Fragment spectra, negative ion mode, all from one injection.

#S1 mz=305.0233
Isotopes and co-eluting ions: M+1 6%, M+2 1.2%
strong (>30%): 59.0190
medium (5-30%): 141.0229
Reads as salt cluster ion (C8H12O8Na3-). A better scan would help confirm this. Elutes at 5.0 min.

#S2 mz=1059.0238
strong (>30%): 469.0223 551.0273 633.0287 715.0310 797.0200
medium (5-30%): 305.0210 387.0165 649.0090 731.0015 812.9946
Reads as salt cluster ion (C24H39O28PNa11-). Elutes at 5.0 min.

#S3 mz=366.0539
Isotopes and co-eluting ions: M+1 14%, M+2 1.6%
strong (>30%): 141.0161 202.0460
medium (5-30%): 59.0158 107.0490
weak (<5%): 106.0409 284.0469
Candidate ion formulas, none certain: C18H12N3O4S- 0.17. Elutes at 4.9 min.

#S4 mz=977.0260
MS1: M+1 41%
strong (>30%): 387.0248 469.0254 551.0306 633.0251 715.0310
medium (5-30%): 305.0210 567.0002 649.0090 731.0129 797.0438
Reads as salt cluster ion (C22H36O26PNa10-). Elutes at 5.0 min.

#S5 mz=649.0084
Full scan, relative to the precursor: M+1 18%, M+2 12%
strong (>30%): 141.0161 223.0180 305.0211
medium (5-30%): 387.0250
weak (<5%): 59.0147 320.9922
Reads as salt cluster ion (C14H24O18PNa6-). Elutes at 4.9 min.

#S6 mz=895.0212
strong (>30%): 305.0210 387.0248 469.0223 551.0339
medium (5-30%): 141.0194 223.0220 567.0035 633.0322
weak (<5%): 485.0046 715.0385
Reads as salt cluster ion (C22H33O22Na9K-). Elutes at 5.0 min.

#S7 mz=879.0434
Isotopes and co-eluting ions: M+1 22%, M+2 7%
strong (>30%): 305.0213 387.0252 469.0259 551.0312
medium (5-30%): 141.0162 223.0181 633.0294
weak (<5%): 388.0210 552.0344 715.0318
Reads as salt cluster ion (C22H33O22Na10-). Elutes at 5.0 min.

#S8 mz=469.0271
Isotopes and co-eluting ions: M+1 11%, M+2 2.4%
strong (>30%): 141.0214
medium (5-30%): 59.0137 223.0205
Reads as salt cluster ion (C12H18O12Na5-). Elutes at 5.0 min.

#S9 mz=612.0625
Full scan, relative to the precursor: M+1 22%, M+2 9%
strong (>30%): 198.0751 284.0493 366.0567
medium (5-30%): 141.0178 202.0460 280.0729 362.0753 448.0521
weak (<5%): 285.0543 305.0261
Candidate ion formulas, none certain: C27H18NO16- 0.33. Elutes at 4.9 min.

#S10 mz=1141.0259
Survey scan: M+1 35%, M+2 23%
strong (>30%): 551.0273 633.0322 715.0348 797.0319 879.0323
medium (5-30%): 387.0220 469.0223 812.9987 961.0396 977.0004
Reads as salt cluster ion (C26H42O30PNa12-). A better scan would help confirm this. Elutes at 5.0 min.

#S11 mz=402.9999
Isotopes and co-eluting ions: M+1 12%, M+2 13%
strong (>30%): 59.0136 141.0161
Reads as salt cluster ion (C8H15O12PNa3-). Elutes at 5.0 min.

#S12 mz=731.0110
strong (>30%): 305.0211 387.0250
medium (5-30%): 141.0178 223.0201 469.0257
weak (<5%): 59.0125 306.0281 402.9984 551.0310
Reads as salt cluster ion (C16H27O20PNa7-). Elutes at 4.9 min.

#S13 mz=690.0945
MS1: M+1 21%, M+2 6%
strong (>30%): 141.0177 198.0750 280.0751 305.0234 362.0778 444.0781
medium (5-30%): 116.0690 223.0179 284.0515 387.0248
Candidate ion formulas, none certain: C29H24NO19- 0.18. Elutes at 5.0 min.

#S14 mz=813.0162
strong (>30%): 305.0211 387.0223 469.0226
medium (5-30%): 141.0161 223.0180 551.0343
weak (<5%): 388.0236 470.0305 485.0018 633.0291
Reads as salt cluster ion (C20H30O20Na8K-). Elutes at 5.0 min.

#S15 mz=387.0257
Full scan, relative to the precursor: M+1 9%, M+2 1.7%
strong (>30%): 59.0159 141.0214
Reads as salt cluster ion (C10H15O10Na4-). Elutes at 5.0 min.

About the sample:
Organism or sample type: Homo sapiens
Acquired on: ABI Sciex 6600 TripleTOF
Preparation in this study: Cells washed with PBS, extracted with cold methanol/acetonitrile (1:1), dried, redissolved in acetonitrile/water; HILIC (BEH Amide) with ammonium acetate/hydroxide and acetonitrile gradient; AB Sciex 6600 TripleTOF, positive and negative modes.
Strain: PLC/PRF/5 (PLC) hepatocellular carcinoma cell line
Material: Cultured cells
Genotype: circLARP2 knockout
This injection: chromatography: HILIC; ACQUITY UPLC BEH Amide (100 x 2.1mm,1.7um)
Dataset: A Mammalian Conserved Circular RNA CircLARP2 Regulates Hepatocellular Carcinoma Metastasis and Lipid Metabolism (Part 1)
